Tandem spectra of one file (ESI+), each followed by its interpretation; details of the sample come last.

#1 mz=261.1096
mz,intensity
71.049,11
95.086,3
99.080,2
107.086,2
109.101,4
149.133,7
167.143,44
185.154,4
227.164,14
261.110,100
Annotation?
The ion is C13H18NaO4+. This ion alone may not settle the call. It comes off at 184 s.

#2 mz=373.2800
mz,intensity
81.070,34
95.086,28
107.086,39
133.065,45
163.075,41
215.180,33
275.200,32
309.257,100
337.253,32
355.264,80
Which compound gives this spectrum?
Low-mass fragments fit 107.086 C8H11+, 95.086 C7H11+, 81.070 C6H9+. It comes off at 185 s.

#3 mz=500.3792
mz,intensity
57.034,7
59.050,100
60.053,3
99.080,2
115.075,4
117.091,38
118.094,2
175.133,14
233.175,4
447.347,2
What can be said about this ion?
[M+NH4]+ of C24H50O9, probably PPG (8), CC(O)COC(C)COC(C)COC(C)COC(C)COC(C)COC(C)COC(C)CO. Likely class: Organooxygen compounds. Confidence 0.72. It comes off at 186 s.
Peak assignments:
- 57.034 C3H5O+
- 59.050 C3H7O+
- 117.091 C6H13O2+
- 175.133 C9H19O3+
- 233.175 C12H25O4+
Possible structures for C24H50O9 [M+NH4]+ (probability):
- 0.72 PPG (8), CC(O)COC(C)COC(C)COC(C)COC(C)COC(C)COC(C)COC(C)CO
- 0.06 CC(O)COC(C)COC(C)COC(C)COCC(C)OCC(C)OCC(C)OCC(C)O
- 0.22 other

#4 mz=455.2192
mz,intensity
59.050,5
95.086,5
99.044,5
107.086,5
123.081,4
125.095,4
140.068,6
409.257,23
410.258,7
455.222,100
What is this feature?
Low-mass fragments fit 107.086 C8H11+, 95.086 C7H11+, 59.050 C3H7O+. It comes off at 186 s.

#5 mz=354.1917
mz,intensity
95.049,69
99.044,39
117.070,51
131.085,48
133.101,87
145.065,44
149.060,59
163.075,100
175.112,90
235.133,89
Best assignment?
Best ion formula, uncertain: C16H29NNaO6+. This ion alone may not settle the call. Confidence 0.65. It comes off at 187 s.
Peak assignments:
- 95.049 C6H7O+
- 99.044 C5H7O2+
- 117.070 C9H9+
- 131.085 C10H11+
- 133.101 C10H13+
- 145.065 C10H9O+
- 149.060 C9H9O2+
- 163.075 C10H11O2+ loss of C6H18NNaO4
- 175.112 C12H15O+ loss of C4H14NNaO5
- 235.133 C14H19O3+ loss of C2H10NNaO3

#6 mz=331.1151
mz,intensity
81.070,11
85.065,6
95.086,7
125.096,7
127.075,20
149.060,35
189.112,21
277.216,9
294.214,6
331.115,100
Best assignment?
Low-mass fragments fit 95.086 C7H11+, 81.070 C6H9+. Candidate ion formulas, none certain: C11H24O9P+ 0.24; C16H18F3O4+ 0.14; C16H20NaO6+ 0.11. It comes off at 187 s.

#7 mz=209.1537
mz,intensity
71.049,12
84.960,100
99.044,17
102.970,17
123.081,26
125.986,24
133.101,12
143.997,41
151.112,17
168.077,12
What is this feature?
Ion C13H21O2+, likely [M+H]+ of C13H20O2; structure open. Much of the strong signal is not assigned to this ion. It comes off at 187 s.

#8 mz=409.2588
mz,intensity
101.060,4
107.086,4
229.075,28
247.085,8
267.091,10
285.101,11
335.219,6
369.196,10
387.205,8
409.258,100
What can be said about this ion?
Low-mass fragments fit 107.086 C8H11+. It comes off at 188 s.

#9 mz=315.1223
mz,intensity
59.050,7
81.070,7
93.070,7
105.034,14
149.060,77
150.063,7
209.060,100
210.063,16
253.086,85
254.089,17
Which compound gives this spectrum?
[M+H]+ of C18H18O5; a weak lead is Diethylene glycol dibenzoate, O=C(OCCOCCOC(=O)c1ccccc1)c1ccccc1 or something close to it. Confidence 0.54. It comes off at 188 s.
Peak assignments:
- 59.050 C3H7O+
- 81.070 C6H9+
- 93.070 C7H9+
- 105.034 C7H5O+
- 149.060 C9H9O2+ loss of C9H10O3
- 209.060 C14H9O2+ loss of C4H10O3
- 253.086 C16H13O3+ loss of C2H6O2

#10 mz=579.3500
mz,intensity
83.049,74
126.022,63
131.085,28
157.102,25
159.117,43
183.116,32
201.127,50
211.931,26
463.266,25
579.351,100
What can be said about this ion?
Low-mass fragments fit 159.117 C12H15+, 157.102 C12H13+, 131.085 C10H11+. It comes off at 190 s.

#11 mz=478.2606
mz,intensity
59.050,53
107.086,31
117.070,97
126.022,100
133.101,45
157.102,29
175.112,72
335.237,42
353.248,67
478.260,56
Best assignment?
Ion C26H40NO5S+, likely [M+H]+ of C26H39NO5S; structure open. This scan alone may not settle the call. Confidence 0.80. It comes off at 190 s.
Peak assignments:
- 59.050 C3H7O+
- 107.086 C8H11+
- 117.070 C9H9+
- 126.022 C2H8NO3S+
- 133.101 C10H13+
- 157.102 C12H13+
- 175.112 C12H15O+
- 335.237 C24H31O+ loss of C2H9NO4S
- 353.248 C24H33O2+ loss of C2H7NO3S
- 478.260 precursor
Possible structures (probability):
- 0.14 CC(CCC(=O)NCCS(=O)(=O)O)C1CCC2C3C=CC4=CC(=O)CCC4(C)C3CCC12C as [M+H]+ (in silico)
- 0.04 CC(CCC(=O)NCCS(=O)(=O)O)C1CCC2C3C(O)CC4=CC(=O)CCC4(C)C3CCC12C as [M+H-H2O]+
- 0.82 other

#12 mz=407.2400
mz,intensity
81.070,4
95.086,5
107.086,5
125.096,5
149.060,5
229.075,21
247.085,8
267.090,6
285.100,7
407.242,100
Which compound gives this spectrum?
Best ion formula, uncertain: C21H36NaO6+. This ion alone may not settle the call. Confidence 0.65. It comes off at 191 s.
Peak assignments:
- 81.070 C6H9+
- 95.086 C7H11+
- 107.086 C8H11+
- 125.096 C8H13O+
- 149.060 C9H9O2+
- 407.242 precursor

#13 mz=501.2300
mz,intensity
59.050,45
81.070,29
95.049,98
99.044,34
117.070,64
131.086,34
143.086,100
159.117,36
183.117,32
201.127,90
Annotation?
Best ion formula, uncertain: C24H37O11+. This ion alone may not settle the call. Confidence 0.59. It comes off at 193 s.
Peak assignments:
- 59.050 C3H7O+
- 81.070 C6H9+
- 95.049 C6H7O+
- 99.044 C5H7O2+
- 117.070 C9H9+
- 131.086 C10H11+
- 143.086 C11H11+
- 159.117 C12H15+
- 183.117 C14H15+
- 201.127 C14H17O+

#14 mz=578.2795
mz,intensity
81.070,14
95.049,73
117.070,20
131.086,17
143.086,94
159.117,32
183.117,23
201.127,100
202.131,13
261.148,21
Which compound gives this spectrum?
Ion C26H44NO13+, likely [M+NH4]+ of C26H40O13; structure open. Confidence 0.88. It comes off at 193 s.
Peak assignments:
- 81.070 C6H9+
- 95.049 C6H7O+
- 117.070 C9H9+
- 131.086 C10H11+
- 143.086 C11H11+
- 159.117 C12H15+
- 183.117 C14H15+
- 201.127 C14H17O+
- 261.148 C16H21O3+

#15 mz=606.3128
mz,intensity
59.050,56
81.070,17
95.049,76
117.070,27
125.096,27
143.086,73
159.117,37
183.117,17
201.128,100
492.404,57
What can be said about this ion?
Best ion formula, uncertain: C28H48NO13+. Confidence 0.66. It comes off at 193 s.
Peak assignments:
- 59.050 C3H7O+
- 81.070 C6H9+
- 95.049 C6H7O+
- 117.070 C9H9+
- 125.096 C8H13O+
- 143.086 C11H11+
- 159.117 C12H15+
- 183.117 C14H15+
- 201.128 C14H17O+

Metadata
Species: Homo sapiens
Instrument: Q Exactive
Sample: method: C18 reverse phase, positive ESI, Q Exactive; extract: ethanol-water (9:1); time: day 5; material: feces
Tags: SEED, untargeted metabolomics, fecal
